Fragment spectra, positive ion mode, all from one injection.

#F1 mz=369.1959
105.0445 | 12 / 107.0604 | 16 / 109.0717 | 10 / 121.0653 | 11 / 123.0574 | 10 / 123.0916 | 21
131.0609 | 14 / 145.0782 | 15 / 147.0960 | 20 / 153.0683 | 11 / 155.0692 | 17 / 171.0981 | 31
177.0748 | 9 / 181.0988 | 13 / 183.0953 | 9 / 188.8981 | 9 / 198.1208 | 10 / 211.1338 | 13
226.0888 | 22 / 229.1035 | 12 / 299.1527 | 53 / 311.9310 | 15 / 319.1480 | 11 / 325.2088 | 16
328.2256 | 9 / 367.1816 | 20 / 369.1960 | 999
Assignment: Low-mass fragments fit 131.0609 C8H7N2+, 123.0916 C7H11N2+, 121.0653 C8H9O+, 107.0604 C6H7N2+, 105.0445 C6H5N2+. It comes off at 5.4 min.

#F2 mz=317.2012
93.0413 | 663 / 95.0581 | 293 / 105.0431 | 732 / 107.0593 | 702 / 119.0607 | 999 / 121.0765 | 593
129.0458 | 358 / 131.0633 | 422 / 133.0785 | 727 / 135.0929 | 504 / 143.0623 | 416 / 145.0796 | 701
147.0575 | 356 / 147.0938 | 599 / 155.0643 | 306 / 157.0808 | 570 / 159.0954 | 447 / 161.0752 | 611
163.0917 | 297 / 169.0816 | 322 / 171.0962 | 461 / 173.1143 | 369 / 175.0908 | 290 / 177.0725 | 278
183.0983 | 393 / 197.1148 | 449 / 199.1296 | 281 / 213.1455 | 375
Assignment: Low-mass fragments fit 121.0765 C7H9N2+, 119.0607 C7H7N2+. It comes off at 5.5 min.

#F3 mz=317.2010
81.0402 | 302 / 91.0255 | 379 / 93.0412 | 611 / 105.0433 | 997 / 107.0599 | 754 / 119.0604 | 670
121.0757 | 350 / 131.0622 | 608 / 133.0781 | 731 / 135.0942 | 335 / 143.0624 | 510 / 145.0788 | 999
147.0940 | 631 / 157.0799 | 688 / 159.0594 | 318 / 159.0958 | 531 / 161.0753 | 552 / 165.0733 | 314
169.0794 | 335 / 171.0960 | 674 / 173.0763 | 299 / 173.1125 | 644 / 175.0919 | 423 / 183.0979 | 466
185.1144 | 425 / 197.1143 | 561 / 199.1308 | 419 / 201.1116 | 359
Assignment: Low-mass fragments fit 121.0757 C7H9N2+, 119.0604 C7H7N2+, 107.0599 C6H7N2+. It comes off at 5.5 min.

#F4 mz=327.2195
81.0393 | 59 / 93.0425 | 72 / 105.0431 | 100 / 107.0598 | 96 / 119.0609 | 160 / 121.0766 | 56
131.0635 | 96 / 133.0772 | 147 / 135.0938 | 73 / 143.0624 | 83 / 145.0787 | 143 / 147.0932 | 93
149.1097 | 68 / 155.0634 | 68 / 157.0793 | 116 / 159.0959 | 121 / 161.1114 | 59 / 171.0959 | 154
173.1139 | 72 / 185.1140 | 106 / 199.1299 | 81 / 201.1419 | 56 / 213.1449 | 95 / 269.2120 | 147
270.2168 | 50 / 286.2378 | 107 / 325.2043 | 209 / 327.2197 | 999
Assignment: Low-mass fragments fit 121.0766 C7H9N2+, 119.0609 C7H7N2+. It comes off at 5.5 min.

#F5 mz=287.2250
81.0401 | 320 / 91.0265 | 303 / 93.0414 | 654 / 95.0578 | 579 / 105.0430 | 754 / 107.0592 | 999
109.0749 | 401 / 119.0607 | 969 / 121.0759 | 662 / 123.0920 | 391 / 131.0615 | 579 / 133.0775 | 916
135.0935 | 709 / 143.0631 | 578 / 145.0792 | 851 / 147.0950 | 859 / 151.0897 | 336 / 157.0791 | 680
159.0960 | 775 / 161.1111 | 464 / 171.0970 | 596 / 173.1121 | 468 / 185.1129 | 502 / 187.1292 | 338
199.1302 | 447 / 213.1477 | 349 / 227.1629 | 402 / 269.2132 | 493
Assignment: Mass differences fit H2O to 269.2132. Low-mass fragments fit 123.0920 C7H11N2+, 119.0607 C7H7N2+. It comes off at 5.5 min.

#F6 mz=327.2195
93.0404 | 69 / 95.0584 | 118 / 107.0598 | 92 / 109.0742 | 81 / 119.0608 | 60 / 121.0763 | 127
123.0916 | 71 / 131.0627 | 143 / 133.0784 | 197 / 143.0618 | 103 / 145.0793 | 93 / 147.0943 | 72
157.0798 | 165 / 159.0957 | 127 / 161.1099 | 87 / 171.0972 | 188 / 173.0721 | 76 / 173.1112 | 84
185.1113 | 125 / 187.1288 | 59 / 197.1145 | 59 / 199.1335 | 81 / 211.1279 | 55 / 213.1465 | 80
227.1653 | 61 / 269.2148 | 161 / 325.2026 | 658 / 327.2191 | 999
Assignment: Low-mass fragments fit 123.0916 C7H11N2+, 121.0763 C7H9N2+, 119.0608 C7H7N2+. It comes off at 5.5 min.

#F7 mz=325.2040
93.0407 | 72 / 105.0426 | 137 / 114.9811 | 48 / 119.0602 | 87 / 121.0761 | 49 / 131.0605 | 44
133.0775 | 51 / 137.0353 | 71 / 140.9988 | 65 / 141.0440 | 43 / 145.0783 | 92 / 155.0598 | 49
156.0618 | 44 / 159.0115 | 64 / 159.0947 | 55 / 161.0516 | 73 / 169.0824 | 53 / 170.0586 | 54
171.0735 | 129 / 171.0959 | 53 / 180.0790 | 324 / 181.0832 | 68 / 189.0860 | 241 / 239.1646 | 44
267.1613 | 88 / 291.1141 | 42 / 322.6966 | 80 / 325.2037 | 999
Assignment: Low-mass fragments fit 131.0605 C8H7N2+, 121.0761 C7H9N2+, 119.0602 C7H7N2+. It comes off at 5.6 min.

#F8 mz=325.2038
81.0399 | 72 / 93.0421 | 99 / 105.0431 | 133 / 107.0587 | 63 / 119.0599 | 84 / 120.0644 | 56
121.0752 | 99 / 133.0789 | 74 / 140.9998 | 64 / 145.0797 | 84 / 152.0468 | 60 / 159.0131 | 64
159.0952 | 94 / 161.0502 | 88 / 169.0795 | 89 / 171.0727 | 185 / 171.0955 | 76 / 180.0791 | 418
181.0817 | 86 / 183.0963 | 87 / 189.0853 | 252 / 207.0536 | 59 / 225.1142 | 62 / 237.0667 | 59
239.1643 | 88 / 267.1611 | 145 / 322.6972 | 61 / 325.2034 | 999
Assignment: Low-mass fragments fit 119.0599 C7H7N2+. It comes off at 5.6 min.

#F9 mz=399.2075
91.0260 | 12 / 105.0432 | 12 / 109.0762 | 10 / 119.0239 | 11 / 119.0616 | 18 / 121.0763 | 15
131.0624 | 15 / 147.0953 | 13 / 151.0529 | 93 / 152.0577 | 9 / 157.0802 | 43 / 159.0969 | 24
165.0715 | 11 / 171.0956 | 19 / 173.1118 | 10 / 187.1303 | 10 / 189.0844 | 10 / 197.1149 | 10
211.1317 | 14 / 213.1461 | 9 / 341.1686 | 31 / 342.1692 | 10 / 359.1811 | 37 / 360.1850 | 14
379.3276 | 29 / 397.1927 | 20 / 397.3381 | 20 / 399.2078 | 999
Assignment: Low-mass fragments fit 121.0763 C7H9N2+, 109.0762 C6H9N2+. It comes off at 5.6 min.

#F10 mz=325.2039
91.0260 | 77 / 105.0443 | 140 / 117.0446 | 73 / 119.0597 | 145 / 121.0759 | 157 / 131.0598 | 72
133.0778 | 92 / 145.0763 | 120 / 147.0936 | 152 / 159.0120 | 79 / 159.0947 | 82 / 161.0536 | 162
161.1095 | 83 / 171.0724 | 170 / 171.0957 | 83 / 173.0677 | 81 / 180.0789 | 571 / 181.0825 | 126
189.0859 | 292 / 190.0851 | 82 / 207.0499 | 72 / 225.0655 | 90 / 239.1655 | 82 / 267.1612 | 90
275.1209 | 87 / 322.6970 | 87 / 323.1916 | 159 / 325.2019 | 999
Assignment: Low-mass fragments fit 145.0763 C9H9N2+, 121.0759 C7H9N2+, 117.0446 C7H5N2+, 105.0443 C6H5N2+. It comes off at 5.6 min.

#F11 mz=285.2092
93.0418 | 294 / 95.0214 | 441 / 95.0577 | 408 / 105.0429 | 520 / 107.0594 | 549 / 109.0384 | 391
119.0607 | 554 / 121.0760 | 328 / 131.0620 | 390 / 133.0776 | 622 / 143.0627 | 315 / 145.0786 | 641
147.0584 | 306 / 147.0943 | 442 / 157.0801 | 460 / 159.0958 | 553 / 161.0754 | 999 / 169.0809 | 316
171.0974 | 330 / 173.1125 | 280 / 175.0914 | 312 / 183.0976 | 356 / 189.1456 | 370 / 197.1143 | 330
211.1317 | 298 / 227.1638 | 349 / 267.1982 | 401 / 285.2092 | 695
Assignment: Mass differences fit H2O to 267.1982. Low-mass fragments fit 121.0760 C7H9N2+, 119.0607 C7H7N2+. It comes off at 5.6 min.

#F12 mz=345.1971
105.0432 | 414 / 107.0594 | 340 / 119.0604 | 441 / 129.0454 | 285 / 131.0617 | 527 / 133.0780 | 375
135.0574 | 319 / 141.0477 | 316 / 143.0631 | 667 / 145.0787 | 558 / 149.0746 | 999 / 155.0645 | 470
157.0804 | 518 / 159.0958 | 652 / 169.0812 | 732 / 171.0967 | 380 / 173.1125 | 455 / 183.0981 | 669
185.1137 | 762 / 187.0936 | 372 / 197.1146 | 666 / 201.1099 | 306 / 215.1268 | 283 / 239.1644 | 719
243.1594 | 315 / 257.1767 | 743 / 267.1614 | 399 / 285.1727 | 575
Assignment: Low-mass fragments fit 119.0604 C7H7N2+. It comes off at 5.7 min.

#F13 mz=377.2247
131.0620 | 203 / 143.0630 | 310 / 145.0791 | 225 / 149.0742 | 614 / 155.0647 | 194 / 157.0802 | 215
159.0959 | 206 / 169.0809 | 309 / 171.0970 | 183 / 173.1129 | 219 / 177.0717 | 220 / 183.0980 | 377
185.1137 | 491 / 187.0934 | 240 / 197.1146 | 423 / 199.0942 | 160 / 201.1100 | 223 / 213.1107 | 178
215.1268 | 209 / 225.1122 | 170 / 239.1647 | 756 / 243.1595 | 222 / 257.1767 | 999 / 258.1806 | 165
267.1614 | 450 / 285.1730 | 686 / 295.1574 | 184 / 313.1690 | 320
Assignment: Unknown. It comes off at 5.7 min.

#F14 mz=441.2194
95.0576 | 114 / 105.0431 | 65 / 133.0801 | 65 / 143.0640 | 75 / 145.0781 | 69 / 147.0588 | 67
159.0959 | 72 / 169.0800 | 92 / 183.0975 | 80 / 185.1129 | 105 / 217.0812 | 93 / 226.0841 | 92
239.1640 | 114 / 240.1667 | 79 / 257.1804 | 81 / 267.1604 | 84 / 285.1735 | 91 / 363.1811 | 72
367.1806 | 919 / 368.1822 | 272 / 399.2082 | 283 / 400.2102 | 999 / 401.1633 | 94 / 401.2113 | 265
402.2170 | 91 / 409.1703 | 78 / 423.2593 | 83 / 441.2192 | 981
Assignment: Mass differences fit C2H2O to 399.2082. It comes off at 5.8 min.

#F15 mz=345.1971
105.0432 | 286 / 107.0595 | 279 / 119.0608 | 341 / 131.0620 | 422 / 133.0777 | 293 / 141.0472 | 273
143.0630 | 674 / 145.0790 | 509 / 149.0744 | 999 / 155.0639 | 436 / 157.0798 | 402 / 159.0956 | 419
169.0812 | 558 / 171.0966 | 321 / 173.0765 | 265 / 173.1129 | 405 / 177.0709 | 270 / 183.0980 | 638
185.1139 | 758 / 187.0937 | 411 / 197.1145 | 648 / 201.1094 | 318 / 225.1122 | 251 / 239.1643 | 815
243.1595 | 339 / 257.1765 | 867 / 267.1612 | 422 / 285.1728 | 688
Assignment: Low-mass fragments fit 119.0608 C7H7N2+. It comes off at 5.8 min.

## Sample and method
Organism or sample type: Sarcophyton glaucum
Acquired on: maXis
Study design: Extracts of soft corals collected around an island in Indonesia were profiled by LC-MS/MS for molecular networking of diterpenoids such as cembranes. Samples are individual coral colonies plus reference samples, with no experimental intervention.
Preparation in this study: Dried coral extracted with dichloromethane-methanol (1:1); reverse-phase C18 LC, ESI positive mode on a Bruker maXis QTOF.
Setting: marine, 5-30 m depth
Method: C18 reverse phase, ESI positive, maXis
Material: soft coral, dried
Extract: dichloromethane-methanol (1:1)
Data set: Indonesian Marine Soft Coral in Sabang Island 2020
Tags: Diterpenoid, Cembrane, Sabang Island
MassIVE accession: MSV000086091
